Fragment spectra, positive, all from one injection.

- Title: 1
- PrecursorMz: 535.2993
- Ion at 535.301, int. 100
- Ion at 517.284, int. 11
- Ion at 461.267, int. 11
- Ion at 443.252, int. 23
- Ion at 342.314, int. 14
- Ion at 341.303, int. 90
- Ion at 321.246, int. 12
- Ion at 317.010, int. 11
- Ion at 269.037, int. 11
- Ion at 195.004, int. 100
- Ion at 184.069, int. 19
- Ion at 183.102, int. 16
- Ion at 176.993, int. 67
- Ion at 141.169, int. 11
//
Probably LPG 18:0, C24H49O9P, as [M+Na]+. (p = 0.75). RT 451 s.
Peak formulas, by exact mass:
- m/z 183.102 C10H15O3+
- m/z 341.303 C21H41O3+
- m/z 461.267 C23H42O7P+
- m/z 535.301 C24H49NaO9P+ precursor

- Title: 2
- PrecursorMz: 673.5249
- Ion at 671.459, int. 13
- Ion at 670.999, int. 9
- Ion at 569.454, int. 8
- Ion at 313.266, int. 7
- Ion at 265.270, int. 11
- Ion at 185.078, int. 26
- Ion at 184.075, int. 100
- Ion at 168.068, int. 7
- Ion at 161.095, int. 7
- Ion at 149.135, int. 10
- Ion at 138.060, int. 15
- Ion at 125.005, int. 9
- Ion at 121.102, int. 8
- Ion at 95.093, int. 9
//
Probably SM 32:2;O2, C37H73N2O6P, as [M+H]+. (p = 0.75). RT 547 s.
Peak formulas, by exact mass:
- m/z 121.102 C9H13+
- m/z 161.095 C11H13O+
- m/z 184.075 C12H10NO+

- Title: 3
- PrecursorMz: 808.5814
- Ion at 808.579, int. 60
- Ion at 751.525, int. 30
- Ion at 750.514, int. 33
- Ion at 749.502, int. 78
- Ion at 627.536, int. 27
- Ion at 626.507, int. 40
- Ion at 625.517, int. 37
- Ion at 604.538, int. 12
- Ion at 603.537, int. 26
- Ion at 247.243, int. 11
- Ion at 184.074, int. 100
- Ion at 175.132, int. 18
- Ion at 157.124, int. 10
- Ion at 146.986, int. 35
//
Ion formula probably C44H84NNaO8P+. Class: Glycerophospholipids. (p = 0.82). RT 621 s.
Peak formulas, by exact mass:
- m/z 175.132 C9H19O3+
- m/z 247.243 C18H31+
- m/z 749.502 C41H75NaO8P+
- m/z 751.525 C41H77NaO8P+
- m/z 808.579 C44H84NNaO8P+ precursor

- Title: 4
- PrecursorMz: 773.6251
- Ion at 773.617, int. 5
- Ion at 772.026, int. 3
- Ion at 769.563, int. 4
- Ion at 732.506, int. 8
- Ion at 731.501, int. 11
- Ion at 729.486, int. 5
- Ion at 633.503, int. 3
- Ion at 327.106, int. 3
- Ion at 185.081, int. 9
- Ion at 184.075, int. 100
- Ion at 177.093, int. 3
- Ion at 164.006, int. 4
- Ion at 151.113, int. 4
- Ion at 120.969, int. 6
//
Probably PC O-36:2, C44H86NO7P, as [M+H]+. The selected precursor is its M+1 isotope peak. (p = 0.84). RT 696 s.

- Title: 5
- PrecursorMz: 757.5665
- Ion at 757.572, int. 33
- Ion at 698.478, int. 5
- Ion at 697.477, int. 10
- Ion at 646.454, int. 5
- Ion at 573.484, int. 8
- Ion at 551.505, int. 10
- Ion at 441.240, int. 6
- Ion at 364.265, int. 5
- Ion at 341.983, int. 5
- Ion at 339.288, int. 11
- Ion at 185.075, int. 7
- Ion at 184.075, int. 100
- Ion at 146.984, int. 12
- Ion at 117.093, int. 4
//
Tentatively the lipid SM 40:7;O2 (C45H79N2O6P, [M+H-H2O]+). This scan alone may not settle the call. (p = 0.65). RT 717 s.
Peak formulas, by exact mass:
- m/z 146.984 C4H4O4P+
- m/z 184.075 C12H10NO+
- m/z 364.265 C25H34NO+
- m/z 646.454 C38H65NO5P+

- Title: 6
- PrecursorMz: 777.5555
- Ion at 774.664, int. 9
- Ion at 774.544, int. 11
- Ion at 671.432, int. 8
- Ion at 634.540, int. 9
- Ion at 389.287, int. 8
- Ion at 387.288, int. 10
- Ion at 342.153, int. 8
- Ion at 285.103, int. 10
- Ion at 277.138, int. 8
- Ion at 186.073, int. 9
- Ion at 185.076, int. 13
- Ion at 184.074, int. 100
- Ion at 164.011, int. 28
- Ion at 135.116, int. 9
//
Ion formula probably C45H79NO7P+. The selected precursor is its M+1 isotope peak. (p = 0.62). RT 725 s.

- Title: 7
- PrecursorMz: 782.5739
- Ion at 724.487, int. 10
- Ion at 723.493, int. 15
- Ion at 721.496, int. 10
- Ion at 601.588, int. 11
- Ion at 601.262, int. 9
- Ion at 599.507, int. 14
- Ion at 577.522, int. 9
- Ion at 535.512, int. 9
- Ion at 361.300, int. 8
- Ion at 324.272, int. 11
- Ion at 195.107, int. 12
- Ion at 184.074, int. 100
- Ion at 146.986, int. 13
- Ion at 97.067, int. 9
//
Tentatively the lipid PC 36:4 (C44H80NO8P, [M+H]+). This scan alone may not settle the call. (p = 0.66). RT 776 s.
Peak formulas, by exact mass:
- m/z 184.074 C12H10NO+
- m/z 601.588 C41H77O2+
- m/z 723.493 C41H72O8P+
- m/z 724.487 C40H71NO8P+

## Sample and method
Sample origin: Homo sapiens
Acquired on: maXis
Study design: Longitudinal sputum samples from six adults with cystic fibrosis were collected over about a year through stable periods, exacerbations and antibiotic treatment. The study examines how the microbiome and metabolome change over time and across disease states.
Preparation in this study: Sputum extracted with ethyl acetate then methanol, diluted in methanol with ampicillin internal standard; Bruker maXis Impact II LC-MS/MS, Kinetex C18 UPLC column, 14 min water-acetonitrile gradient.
Run details: material: sputum; method: Bruker maXis Impact II, C18 reversed-phase LC-MS/MS; clinical group: cystic fibrosis; extract: ethyl acetate and methanol
Dataset: Longitudinal CF Sputum Samples
Accession: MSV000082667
